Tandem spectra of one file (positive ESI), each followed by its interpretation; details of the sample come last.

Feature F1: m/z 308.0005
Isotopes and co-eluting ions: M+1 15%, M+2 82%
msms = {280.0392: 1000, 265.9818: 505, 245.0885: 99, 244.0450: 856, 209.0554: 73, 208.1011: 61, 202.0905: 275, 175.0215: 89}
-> Reads as inorganic or metal-containing ion. This scan alone may not settle the call. (p = 0.78). RT = 188 s CE 35.

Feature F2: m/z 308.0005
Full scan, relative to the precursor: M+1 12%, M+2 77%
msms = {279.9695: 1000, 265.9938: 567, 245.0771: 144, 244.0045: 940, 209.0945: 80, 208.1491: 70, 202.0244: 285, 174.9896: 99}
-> Reads as inorganic or metal-containing ion. This scan alone may not settle the call. (p = 0.78). RT = 130 s CE 35.

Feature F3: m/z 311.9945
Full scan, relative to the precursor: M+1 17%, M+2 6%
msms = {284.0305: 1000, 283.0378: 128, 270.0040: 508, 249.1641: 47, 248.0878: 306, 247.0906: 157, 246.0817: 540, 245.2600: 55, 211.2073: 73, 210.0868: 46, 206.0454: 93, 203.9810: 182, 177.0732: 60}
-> Reads as inorganic or metal-containing ion. This scan alone may not settle the call. (p = 0.78). RT = 3 s CE 35.

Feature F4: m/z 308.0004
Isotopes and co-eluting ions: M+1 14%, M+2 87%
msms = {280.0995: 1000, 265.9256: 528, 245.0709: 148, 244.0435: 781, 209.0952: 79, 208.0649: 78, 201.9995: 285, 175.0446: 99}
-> Reads as inorganic or metal-containing ion. This scan alone may not settle the call. (p = 0.78). RT = 274 s CE 35.

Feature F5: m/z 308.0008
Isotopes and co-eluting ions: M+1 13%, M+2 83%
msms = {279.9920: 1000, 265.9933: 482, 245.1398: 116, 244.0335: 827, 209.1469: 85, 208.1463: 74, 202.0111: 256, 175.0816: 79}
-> Reads as metal adduct ion. (p = 0.51). RT = 226 s CE 35.

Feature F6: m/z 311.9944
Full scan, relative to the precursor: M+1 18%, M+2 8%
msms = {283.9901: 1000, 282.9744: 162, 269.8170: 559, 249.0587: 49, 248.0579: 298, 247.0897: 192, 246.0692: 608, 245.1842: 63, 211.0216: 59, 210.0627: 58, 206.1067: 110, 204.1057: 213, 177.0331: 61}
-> Reads as inorganic or metal-containing ion. This scan alone may not settle the call. (p = 0.78). RT = 120 s CE 35.

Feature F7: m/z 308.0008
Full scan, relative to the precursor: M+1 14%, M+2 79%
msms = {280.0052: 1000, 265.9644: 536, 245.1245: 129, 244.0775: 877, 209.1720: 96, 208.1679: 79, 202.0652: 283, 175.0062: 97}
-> Reads as inorganic or metal-containing ion. This scan alone may not settle the call. (p = 0.78). RT = 8 s CE 35.

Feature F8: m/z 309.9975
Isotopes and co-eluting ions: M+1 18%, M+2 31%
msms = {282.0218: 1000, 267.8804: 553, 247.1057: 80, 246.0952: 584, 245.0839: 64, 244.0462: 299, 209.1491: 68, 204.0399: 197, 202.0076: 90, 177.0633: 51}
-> Reads as inorganic or metal-containing ion. This scan alone may not settle the call. (p = 0.78). RT = 65 s CE 35.

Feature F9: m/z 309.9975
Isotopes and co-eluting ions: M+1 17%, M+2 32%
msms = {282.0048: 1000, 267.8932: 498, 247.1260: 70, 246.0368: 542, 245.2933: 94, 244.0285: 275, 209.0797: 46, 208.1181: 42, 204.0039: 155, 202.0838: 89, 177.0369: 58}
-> Reads as inorganic or metal-containing ion. This scan alone may not settle the call. (p = 0.78). RT = 152 s CE 35.

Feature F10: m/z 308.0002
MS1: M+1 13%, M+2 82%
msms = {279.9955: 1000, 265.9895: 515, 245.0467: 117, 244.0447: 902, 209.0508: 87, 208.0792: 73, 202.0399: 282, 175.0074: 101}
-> Reads as inorganic or metal-containing ion. This scan alone may not settle the call. (p = 0.78). RT = 61 s CE 35.

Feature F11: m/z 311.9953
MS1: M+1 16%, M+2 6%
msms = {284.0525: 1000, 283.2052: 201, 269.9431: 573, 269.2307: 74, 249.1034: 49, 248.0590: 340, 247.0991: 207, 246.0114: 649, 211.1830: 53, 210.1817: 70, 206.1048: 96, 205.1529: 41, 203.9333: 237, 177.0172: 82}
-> Reads as inorganic or metal-containing ion. This scan alone may not settle the call. (p = 0.78). RT = 175 s CE 35.

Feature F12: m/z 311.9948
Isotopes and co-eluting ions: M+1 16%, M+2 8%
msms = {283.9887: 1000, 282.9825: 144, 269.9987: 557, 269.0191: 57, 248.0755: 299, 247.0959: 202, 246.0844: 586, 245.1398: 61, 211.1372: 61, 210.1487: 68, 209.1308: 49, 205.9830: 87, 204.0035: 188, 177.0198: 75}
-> Reads as inorganic or metal-containing ion. This scan alone may not settle the call. (p = 0.78). RT = 226 s CE 35.

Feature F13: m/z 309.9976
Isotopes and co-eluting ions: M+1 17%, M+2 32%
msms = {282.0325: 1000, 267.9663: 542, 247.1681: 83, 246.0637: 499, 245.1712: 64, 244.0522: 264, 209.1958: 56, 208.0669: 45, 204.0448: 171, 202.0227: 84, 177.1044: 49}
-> Reads as inorganic or metal-containing ion. This scan alone may not settle the call. (p = 0.78). RT = 123 s CE 35.

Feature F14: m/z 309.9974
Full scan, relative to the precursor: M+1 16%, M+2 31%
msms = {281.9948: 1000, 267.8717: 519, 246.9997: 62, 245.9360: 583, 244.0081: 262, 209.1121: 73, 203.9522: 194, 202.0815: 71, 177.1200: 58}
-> Reads as inorganic or metal-containing ion. This scan alone may not settle the call. (p = 0.78). RT = 2 s CE 35.

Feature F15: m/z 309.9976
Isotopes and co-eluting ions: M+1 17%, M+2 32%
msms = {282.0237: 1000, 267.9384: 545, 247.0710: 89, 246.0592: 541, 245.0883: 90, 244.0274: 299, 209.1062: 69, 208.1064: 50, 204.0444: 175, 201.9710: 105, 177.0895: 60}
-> Reads as inorganic or metal-containing ion. This scan alone may not settle the call. (p = 0.78). RT = 226 s CE 35.

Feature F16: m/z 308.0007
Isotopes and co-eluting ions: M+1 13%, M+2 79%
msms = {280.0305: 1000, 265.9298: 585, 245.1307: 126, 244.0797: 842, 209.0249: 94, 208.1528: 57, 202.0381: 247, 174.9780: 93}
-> Reads as inorganic or metal-containing ion. This scan alone may not settle the call. (p = 0.78). RT = 152 s CE 35.

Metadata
Source given for the study: Brassica oleracea var. capitata
Mass spectrometer: LTQ-FT (Thermo Fisher Scientific)
Sample metadata: organism: Brassica oleracea var. capitata; tissue: leaf; cultivar: Kanroku
Dataset: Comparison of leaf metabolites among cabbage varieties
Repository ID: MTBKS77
